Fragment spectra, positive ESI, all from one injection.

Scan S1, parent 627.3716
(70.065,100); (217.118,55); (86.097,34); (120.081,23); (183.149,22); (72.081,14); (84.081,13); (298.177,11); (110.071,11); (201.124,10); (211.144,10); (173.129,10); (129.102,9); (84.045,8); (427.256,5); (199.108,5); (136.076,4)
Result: Tentatively CCC(C)C(NC(=O)C1CCCN1C(=O)C(NC(=O)C1CCCN1C(=O)C(NC(=O)C(N)CO)C(C)CC)C(C)O)C(=O)O or a related isomer (C29H50N6O9, [M+H]+). Likely class: Polypeptides. Observed at 178 s.
Peak assignments: 427.256 C20H35N4O6+; 298.177 C14H24N3O4+; 217.118 C9H17N2O4+; 211.144 C11H19N2O2+; 201.124 C9H17N2O3+; 199.108 C9H15N2O3+; 183.149 C10H19N2O+; 173.129 C8H17N2O2+; 136.076 C8H10NO+; 120.081 C8H10N+; 110.071 C5H8N3+; 86.097 C5H12N+; 84.081 C5H10N+; 84.045 C4H6NO+; 72.081 C4H10N+; 70.065 C4H8N+

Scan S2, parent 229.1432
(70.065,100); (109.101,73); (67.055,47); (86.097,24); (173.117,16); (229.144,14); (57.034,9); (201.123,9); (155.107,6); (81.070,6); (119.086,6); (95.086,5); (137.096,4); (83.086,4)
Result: By mass alone: 173.117 C9H17O3+, 155.107 C9H15O2+, 109.101 C8H13+, 86.097 C5H12N+, 81.070 C6H9+, 70.065 C4H8N+, 67.055 C5H7+, 57.034 C3H5O+. Commonly read as 86.097 (leucine or isoleucine immonium), 70.065 (proline immonium), though other structures fit. Observed at 180 s.

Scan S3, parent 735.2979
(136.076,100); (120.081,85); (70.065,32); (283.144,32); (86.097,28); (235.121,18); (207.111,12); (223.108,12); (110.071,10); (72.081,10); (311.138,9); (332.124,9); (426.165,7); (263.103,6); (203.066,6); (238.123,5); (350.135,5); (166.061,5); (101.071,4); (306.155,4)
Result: By mass alone: 136.076 C8H10NO+, 120.081 C8H10N+, 110.071 C5H8N3+, 86.097 C5H12N+, 72.081 C4H10N+, 70.065 C4H8N+. Commonly read as 136.076 (tyrosine immonium), 120.081 (phenylalanine immonium), 86.097 (leucine or isoleucine immonium), though other structures fit. Candidate ion formulas, none certain: C36H43N6O11+ 0.10. Observed at 182 s.

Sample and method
Source: Mus musculus
Instrument: Q Exactive
Study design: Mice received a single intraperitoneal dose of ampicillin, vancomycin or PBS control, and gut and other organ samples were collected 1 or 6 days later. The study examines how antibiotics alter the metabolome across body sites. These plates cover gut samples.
Material: ileum
Method: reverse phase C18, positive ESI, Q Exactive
Extract: methanol-water (1:1)
Title: ABX 3D Mouse Plates 1-16
Tags: 3DMouse
